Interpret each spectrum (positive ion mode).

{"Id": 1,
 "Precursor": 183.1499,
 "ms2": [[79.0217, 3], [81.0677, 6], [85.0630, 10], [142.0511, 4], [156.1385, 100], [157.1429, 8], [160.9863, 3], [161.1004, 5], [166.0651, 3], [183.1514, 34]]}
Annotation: Likely formula C10H18N2O ([M+H]+, ion C10H19N2O+). This scan alone may not settle the call. tR 169 s.
Annotated peaks: m/z 183.1514 C10H19N2O+ precursor; m/z 156.1385 C9H18NO+ loss of HCN

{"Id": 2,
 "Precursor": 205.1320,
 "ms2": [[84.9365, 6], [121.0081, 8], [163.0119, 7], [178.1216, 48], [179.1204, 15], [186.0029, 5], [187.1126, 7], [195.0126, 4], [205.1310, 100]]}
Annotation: The ion is C10H18N2NaO+. This scan alone may not settle the call. tR 169 s.

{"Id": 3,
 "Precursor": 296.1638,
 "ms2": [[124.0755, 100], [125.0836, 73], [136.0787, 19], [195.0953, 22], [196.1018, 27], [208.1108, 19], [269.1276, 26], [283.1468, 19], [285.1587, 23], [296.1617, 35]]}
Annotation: Candidate ion formulas, none certain: C11H26N3O4S+, score 0.09. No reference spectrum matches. tR 172 s.

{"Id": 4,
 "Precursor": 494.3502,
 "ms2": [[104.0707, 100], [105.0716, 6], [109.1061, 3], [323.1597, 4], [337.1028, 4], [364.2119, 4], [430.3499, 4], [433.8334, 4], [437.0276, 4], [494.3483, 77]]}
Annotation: Best ion formula, uncertain: C28H48NO6+. This scan alone may not settle the call. tR 181 s.
Annotated peaks: m/z 494.3483 C28H48NO6+ precursor; m/z 364.2119 C20H30NO5+; m/z 104.0707 C4H10NO2+
Candidates for C28H47NO6 [M+H]+, with the chance of each: CCOC(=O)CNC(=O)CCC(C)C1CCC2C3C(O)CC4CC(O)CCC4(C)C3CC(O)C12C: 11%; something else: 89%

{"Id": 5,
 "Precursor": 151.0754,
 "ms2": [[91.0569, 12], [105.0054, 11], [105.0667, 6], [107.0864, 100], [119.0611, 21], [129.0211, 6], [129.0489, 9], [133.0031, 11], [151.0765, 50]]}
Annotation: Tentatively Hydrocinnamic acid, O=C(O)CCc1ccccc1 (C9H10O2, [M+H]+). tR 186 s.
Annotated peaks: m/z 151.0765 C9H11O2+ precursor; m/z 107.0864 C8H11+ loss of CO2
Candidates for C9H10O2 [M+H]+, with the chance of each: Hydrocinnamic acid, O=C(O)CCc1ccccc1: 55%; something else: 45%

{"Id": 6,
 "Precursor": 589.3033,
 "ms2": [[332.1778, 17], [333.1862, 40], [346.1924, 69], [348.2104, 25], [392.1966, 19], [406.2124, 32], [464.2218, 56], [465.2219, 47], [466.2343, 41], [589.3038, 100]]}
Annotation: Likely formula C33H40N4O6 ([M+H]+, ion C33H41N4O6+). Likely class: Tetrapyrroles and derivatives. tR 186 s.
Annotated peaks: m/z 589.3038 C33H41N4O6+ precursor; m/z 466.2343 C26H32N3O5+; m/z 406.2124 C24H28N3O3+; m/z 392.1966 C23H26N3O3+; m/z 348.2104 C24H28O2+•; m/z 346.1924 C22H24N3O+; m/z 333.1862 C23H25O2+
Candidates for C33H40N4O6 [M+H]+, with the chance of each: CC=C1C(=CC2=NC(=Cc3[nH]c(CC4NC(=O)C(CC)=C4C)c(C)c3CCC(=O)O)C(CCC(=O)O)=C2C)NC(=O)C1C (in silico): 10%; something else: 90%

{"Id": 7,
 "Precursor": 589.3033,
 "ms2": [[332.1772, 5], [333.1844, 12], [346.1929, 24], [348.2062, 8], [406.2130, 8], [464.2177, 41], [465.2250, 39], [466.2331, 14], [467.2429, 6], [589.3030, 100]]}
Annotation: Likely formula C33H40N4O6 ([M+H]+, ion C33H41N4O6+). tR 187 s.
Annotated peaks: m/z 589.3030 C33H41N4O6+ precursor; m/z 466.2331 C26H32N3O5+; m/z 465.2250 C28H33O6+; m/z 464.2177 C26H30N3O5+; m/z 406.2130 C24H28N3O3+; m/z 348.2062 C22H26N3O+; m/z 346.1929 C22H24N3O+; m/z 333.1844 C23H25O2+; m/z 332.1772 C21H22N3O+
Candidates for C33H40N4O6 [M+H]+, with the chance of each: CC=C1C(=CC2=NC(=Cc3[nH]c(CC4NC(=O)C(CC)=C4C)c(C)c3CCC(=O)O)C(CCC(=O)O)=C2C)NC(=O)C1C (in silico): 13%; something else: 87%

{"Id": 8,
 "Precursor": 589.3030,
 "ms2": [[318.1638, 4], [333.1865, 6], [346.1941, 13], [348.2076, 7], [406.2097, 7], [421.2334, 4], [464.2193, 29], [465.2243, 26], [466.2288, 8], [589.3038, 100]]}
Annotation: Likely formula C33H40N4O6 ([M+H]+, ion C33H41N4O6+). tR 189 s.
Annotated peaks: m/z 589.3038 C33H41N4O6+ precursor; m/z 465.2243 C26H31N3O5+•; m/z 464.2193 C26H30N3O5+; m/z 421.2334 C22H33N2O6+; m/z 406.2097 C21H30N2O6+•; m/z 348.2076 C22H26N3O+; m/z 333.1865 C23H25O2+; m/z 318.1638 C22H22O2+•
Candidates for C33H40N4O6 [M+H]+, with the chance of each: CC=C1C(=CC2=NC(=Cc3[nH]c(CC4NC(=O)C(CC)=C4C)c(C)c3CCC(=O)O)C(CCC(=O)O)=C2C)NC(=O)C1C (in silico): 13%; something else: 87%

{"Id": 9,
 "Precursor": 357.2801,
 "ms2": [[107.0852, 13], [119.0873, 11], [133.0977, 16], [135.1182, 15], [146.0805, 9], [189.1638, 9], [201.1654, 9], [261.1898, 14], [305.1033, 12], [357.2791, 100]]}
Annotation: Best ion formula, uncertain: C24H37O2+. tR 189 s.

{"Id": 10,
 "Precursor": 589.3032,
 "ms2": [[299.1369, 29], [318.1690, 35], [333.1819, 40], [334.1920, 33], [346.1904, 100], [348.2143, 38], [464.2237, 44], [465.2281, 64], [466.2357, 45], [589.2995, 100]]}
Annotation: Best ion formula, uncertain: C33H41N4O6+. This scan alone may not settle the call. tR 190 s.
Annotated peaks: m/z 589.2995 C33H41N4O6+ precursor; m/z 465.2281 C28H33O6+; m/z 464.2237 C31H30NO3+; m/z 348.2143 C15H30N3O6+; m/z 346.1904 C22H24N3O+; m/z 334.1920 C21H24N3O+; m/z 333.1819 C18H25N2O4+
Candidates for C33H40N4O6 [M+H]+, with the chance of each: C=CC1=C(C)C(CC2=NC(=Cc3[nH]c(CC4NC(=O)C(C)=C4CC)c(C)c3CCC(=O)O)C(CCC(=O)O)=C2C)NC1=O: 22%; CCC1=C(C)C(C=c2[nH]c(=Cc3[nH]c(CC4NC(=O)C(C)=C4CC)c(C)c3CCC(=O)O)c(CCC(=O)O)c2C)=NC1=O: 4%; CCC1=C(C)C(=O)N=C1C=c1[nH]c(=Cc2[nH]c(CC3NC(=O)C(CC)=C3C)c(C)c2CCC(=O)O)c(CCC(=O)O)c1C: 3%; something else: 71%

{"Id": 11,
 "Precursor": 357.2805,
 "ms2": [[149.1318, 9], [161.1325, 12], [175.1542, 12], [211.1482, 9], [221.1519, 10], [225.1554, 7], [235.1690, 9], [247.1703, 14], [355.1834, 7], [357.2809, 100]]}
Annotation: Best ion formula, uncertain: C24H37O2+. tR 194 s.

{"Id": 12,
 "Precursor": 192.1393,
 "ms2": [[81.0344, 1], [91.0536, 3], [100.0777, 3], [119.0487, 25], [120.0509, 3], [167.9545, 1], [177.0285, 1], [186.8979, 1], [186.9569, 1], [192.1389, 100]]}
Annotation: The ion is C12H18NO+. Likely class: Benzene and substituted derivatives. This scan alone may not settle the call. tR 196 s.
Annotated peaks: m/z 192.1389 C12H18NO+ precursor; m/z 119.0487 C8H7O+ loss of C4H11N; m/z 91.0536 C7H7+

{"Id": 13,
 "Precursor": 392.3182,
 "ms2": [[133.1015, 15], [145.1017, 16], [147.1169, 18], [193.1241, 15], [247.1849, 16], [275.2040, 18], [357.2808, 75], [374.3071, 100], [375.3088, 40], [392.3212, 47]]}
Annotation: Likely formula C24H41NO3 ([M+H]+, ion C24H42NO3+). Likely class: Steroids and steroid derivatives. This scan alone may not settle the call. tR 205 s.
Annotated peaks: m/z 392.3212 C24H42NO3+ precursor; m/z 374.3071 C24H40NO2+ loss of H2O; m/z 357.2808 C24H37O2+ loss of H2O + NH3; m/z 147.1169 C11H15+; m/z 145.1017 C11H13+; m/z 133.1015 C10H13+

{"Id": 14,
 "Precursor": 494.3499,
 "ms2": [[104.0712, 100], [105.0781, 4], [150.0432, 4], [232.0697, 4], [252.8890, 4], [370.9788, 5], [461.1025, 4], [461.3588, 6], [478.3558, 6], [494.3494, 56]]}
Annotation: Likely formula C28H47NO6 ([M+H]+, ion C28H48NO6+). This scan alone may not settle the call. tR 209 s.
Annotated peaks: m/z 494.3494 C28H48NO6+ precursor; m/z 104.0712 C4H10NO2+

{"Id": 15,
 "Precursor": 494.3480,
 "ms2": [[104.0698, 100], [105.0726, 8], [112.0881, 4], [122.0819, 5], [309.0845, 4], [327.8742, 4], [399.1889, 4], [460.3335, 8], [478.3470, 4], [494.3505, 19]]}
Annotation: Likely formula C28H47NO6 ([M+H]+, ion C28H48NO6+). tR 209 s.
Annotated peaks: m/z 494.3505 C28H48NO6+ precursor; m/z 122.0819 C4H12NO3+; m/z 104.0698 C4H10NO2+

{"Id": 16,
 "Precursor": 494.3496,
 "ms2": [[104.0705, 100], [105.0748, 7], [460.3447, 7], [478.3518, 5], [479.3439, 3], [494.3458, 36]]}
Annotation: Best ion formula, uncertain: C28H48NO6+. This scan alone may not settle the call. tR 210 s.
Annotated peaks: m/z 494.3458 C28H48NO6+ precursor; m/z 104.0705 C4H10NO2+

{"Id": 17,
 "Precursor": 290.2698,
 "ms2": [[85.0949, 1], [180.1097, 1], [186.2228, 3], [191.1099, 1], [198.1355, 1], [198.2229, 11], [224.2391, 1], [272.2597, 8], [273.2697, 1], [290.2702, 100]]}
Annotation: Tentatively 2-(dodecylamino)-2-(hydroxymethyl)propane-1,3-diol, CCCCCCCCCCCCNC(CO)(CO)CO or a related isomer (C16H35NO3, [M+H]+). tR 221 s.
Annotated peaks: m/z 290.2702 C16H36NO3+ precursor; m/z 272.2597 C16H34NO2+ loss of H2O; m/z 224.2391 C15H30N+ loss of CH6O3; m/z 198.2229 C13H28N+ loss of C3H8O3; m/z 186.2228 C12H28N+
Candidates for C16H35NO3 [M+H]+, with the chance of each: 2-(dodecylamino)-2-(hydroxymethyl)propane-1,3-diol, CCCCCCCCCCCCNC(CO)(CO)CO: 64%; something else: 36%

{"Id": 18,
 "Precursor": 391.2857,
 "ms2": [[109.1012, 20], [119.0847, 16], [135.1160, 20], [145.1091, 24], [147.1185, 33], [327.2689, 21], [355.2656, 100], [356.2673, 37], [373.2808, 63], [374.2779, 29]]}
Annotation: The ion is C24H39O4+. tR 223 s.

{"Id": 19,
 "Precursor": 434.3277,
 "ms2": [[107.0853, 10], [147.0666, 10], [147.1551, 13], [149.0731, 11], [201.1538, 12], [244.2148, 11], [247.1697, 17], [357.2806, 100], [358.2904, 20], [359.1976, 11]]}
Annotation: Likely formula C26H40O4 ([M+NH4]+, ion C26H44NO4+). tR 229 s.
Annotated peaks: m/z 357.2806 C24H37O2+ loss of C2H7NO2; m/z 247.1697 C16H23O2+; m/z 147.0666 C6H11O4+; m/z 107.0853 C8H11+
Candidates for C26H40O4 [M+NH4]+, with the chance of each: CC(=O)OC1CCC2(C)C(=CCC3C2CCC2(C)C(C(C)CCC(=O)O)CCC32)C1: 34%; CC(=O)OC1CCC2(C)C3=CCC4(C)C(C(C)CCC(=O)O)CCC4C3CCC2C1: 12%; COC(=O)CCC(C)C1CCC2C3CC=C4CC(OC(C)=O)CCC4C3CCC12C: 8%; COC(=O)CCCC1CCC2C3CC=C4CC(OC(C)=O)CCC4(C)C3CCC12C: 6%; something else: 40%

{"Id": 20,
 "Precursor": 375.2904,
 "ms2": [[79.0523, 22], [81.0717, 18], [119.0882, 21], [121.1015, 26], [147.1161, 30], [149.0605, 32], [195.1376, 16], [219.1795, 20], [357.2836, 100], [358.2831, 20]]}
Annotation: The ion is C24H39O3+. tR 229 s.

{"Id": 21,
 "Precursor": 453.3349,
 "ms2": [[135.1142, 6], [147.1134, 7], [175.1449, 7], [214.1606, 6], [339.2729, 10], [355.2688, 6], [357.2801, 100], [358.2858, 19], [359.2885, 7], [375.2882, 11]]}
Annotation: Best ion formula, uncertain: C30H45O3+. tR 231 s.
Annotated peaks: m/z 375.2882 C24H39O3+ loss of C6H6; m/z 357.2801 C24H37O2+ loss of C6H8O

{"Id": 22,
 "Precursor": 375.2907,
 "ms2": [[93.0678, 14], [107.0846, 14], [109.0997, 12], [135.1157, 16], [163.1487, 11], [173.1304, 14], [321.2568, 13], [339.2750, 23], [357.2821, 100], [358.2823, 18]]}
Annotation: The ion is C24H39O3+. tR 231 s.

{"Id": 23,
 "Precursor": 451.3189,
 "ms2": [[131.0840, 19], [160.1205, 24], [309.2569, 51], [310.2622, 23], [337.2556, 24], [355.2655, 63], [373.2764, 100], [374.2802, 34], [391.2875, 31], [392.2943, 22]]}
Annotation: No formula scored well. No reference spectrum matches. tR 232 s.

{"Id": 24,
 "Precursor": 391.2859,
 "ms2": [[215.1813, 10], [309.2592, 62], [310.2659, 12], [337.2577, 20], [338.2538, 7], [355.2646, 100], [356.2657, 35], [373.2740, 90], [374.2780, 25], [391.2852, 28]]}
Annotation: The ion is C24H39O4+. Likely class: Steroids and steroid derivatives. This scan alone may not settle the call. tR 233 s.
Annotated peaks: m/z 391.2852 C24H39O4+ precursor; m/z 373.2740 C24H37O3+ loss of H2O; m/z 355.2646 C24H35O2+ loss of 2 H2O; m/z 310.2659 C23H34+•; m/z 309.2592 C23H33+ loss of CH6O4; m/z 215.1813 C16H23+

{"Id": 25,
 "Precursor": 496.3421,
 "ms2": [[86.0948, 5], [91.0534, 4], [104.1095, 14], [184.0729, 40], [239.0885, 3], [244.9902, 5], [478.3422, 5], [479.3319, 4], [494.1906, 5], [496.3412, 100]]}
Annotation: Best ion formula, uncertain: C24H51NO7P+. tR 288 s.
Annotated peaks: m/z 496.3412 C24H51NO7P+ precursor; m/z 184.0729 C5H15NO4P+; m/z 91.0534 C7H7+

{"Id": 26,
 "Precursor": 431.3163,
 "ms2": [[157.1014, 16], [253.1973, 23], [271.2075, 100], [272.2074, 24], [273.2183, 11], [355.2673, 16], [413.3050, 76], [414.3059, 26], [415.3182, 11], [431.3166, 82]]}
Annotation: The ion is C27H43O4+. This scan alone may not settle the call. tR 297 s.
Annotated peaks: m/z 431.3166 C27H43O4+ precursor; m/z 413.3050 C27H41O3+ loss of H2O; m/z 271.2075 C19H27O+; m/z 253.1973 C19H25+; m/z 157.1014 C12H13+

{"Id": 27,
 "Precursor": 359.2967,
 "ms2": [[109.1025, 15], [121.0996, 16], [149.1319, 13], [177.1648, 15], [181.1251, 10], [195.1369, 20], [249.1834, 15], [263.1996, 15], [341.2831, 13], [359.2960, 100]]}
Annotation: The ion is C24H39O2+. This scan alone may not settle the call. tR 303 s.

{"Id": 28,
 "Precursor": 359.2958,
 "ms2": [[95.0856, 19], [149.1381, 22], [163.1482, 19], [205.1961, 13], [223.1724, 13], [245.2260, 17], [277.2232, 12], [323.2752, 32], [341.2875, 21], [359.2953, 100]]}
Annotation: Tentatively Lithocholic acid, CC(CCC(=O)O)C1CCC2C3CCC4CC(O)CCC4(C)C3CCC12C or a related isomer (C24H40O3, [M+H-H2O]+). tR 304 s.

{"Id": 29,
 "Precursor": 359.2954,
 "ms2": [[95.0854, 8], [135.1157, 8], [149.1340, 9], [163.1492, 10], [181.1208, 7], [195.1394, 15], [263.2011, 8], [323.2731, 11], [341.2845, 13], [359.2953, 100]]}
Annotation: Tentatively Lithocholic acid, CC(CCC(=O)O)C1CCC2C3CCC4CC(O)CCC4(C)C3CCC12C (C24H40O3, [M+H-H2O]+). tR 312 s.
Annotated peaks: m/z 359.2953 C24H39O2+ precursor; m/z 341.2845 C24H37O+ loss of H2O; m/z 323.2731 C24H35+ loss of 2 H2O; m/z 263.2011 C17H27O2+ loss of C7H12; m/z 195.1394 C12H19O2+; m/z 163.1492 C12H19+; m/z 95.0854 C7H11+
Candidates for C24H40O3 [M+H-H2O]+, with the chance of each: Lithocholic acid, CC(CCC(=O)O)C1CCC2C3CCC4CC(O)CCC4(C)C3CCC12C: 52%; CC(CCC(=O)O)C1CCC2C3CCC4(O)CCCCC4(C)C3CCC12C: 4%; CC(CCC(=O)O)C1CCC2C3CCC4CCCC(O)C4(C)C3CCC12C: 4%; something else: 40%

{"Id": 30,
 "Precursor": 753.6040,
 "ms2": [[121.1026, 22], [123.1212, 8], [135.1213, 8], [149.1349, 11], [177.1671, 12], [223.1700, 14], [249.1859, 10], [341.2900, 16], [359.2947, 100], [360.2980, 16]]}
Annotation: The ion is C48H81O6+. This scan alone may not settle the call. tR 312 s.
Annotated peaks: m/z 359.2947 C24H39O2+; m/z 249.1859 C16H25O2+; m/z 223.1700 C14H23O2+

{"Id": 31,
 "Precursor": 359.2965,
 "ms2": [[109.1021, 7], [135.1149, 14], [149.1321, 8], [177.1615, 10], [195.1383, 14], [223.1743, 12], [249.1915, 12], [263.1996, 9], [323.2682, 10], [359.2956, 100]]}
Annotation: Best ion formula, uncertain: C24H39O2+. tR 313 s.

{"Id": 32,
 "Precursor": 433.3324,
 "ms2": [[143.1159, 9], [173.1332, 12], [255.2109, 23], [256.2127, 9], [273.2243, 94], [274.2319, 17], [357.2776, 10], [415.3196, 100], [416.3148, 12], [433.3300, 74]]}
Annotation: Likely formula C27H44O4 ([M+H]+, ion C27H45O4+). tR 313 s.
Annotated peaks: m/z 433.3300 C27H45O4+ precursor; m/z 415.3196 C27H43O3+ loss of H2O; m/z 357.2776 C24H37O2+ loss of C3H8O2; m/z 255.2109 C19H27+; m/z 173.1332 C13H17+
Candidates for C27H44O4 [M+H]+, with the chance of each: CC1COC(C2(O)OC3CC4C5CCC6CC(O)CCC6(C)C5CCC4(C)C3C2C)C1: 23%; CC1COC2(OC3CC4C5CCC6CC(O)CCC6(C)C5CCC4(C)C3C2C)C1CO: 15%; CC1COC2(OC3CC4C5CCC6CC(O)CCC6(C)C5CCC4(C)C3C2C)C(O)C1: 4%; something else: 58%

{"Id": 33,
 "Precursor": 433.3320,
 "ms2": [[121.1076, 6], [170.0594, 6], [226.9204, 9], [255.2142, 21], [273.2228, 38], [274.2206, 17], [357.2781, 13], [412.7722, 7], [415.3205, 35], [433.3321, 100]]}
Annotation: Likely formula C27H44O4 ([M+H]+, ion C27H45O4+). tR 314 s.

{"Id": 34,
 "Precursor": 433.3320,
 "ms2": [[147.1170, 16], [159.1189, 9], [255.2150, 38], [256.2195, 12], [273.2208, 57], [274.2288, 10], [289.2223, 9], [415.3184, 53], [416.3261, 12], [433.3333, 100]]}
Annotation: The ion is C27H45O4+. This scan alone may not settle the call. tR 317 s.
